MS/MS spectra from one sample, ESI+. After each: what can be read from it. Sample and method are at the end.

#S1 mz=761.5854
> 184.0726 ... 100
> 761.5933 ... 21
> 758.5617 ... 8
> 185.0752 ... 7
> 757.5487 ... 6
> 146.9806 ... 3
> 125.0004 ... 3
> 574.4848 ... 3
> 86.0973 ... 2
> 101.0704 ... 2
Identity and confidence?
A weak lead: PC 34:1, C42H82NO8P, [M+H]+. The selected precursor is its M+1 isotope peak. Eluted at 14.5 min.

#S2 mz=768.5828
> 184.0732 ... 100 <C5H15NO4P+>
> 768.5881 ... 23 <C44H83NO7P+ (precursor)>
> 766.5693 ... 16
> 707.4974 ... 6
> 185.0758 ... 5
> 627.5395 ... 4 <C41H71O4+>
> 629.5519 ... 4 <C41H73O4+>
> 708.5054 ... 3
> 146.9817 ... 3
> 561.5259 ... 3
Identity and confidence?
A weak lead: PC O-36:4, C44H82NO7P, [M+H]+. A better scan would help confirm this. Eluted at 12.8 min.

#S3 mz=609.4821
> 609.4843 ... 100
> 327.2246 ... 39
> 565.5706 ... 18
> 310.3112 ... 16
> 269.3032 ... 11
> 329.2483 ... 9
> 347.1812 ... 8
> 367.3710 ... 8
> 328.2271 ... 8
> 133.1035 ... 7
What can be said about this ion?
Best ion formula, uncertain: C40H65O4+. A better scan would help confirm this. Eluted at 13.5 min.

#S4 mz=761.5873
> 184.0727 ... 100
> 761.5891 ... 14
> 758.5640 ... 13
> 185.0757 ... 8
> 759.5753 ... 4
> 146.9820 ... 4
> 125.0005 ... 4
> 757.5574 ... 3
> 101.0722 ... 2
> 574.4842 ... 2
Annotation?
Likely the lipid PC 34:1 (C42H82NO8P, [M+H]+). The selected precursor is its M+1 isotope peak. Eluted at 12.8 min.

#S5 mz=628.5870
> 323.2541 ... 100
> 311.2931 ... 89 <C20H39O2+>
> 265.2502 ... 33 <C18H33O+>
> 283.2598 ... 32 <C18H35O2+>
> 247.2402 ... 21 <C18H31+>
> 321.2363 ... 17
> 333.2763 ... 16 <C22H37O2+>
> 312.2989 ... 15
> 163.1506 ... 12
> 143.1055 ... 8 <C8H15O2+>
Annotation?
Best ion formula, uncertain: C38H78NO5+. Eluted at 12.7 min.

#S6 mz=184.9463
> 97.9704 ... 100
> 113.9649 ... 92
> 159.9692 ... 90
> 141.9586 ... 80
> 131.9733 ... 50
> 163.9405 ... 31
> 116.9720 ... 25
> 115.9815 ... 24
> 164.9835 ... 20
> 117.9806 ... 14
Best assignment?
Likely inorganic or metal-containing ion. Eluted at 15.0 min.

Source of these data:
Acquired on: maXis
Run details: run type: blank
Title: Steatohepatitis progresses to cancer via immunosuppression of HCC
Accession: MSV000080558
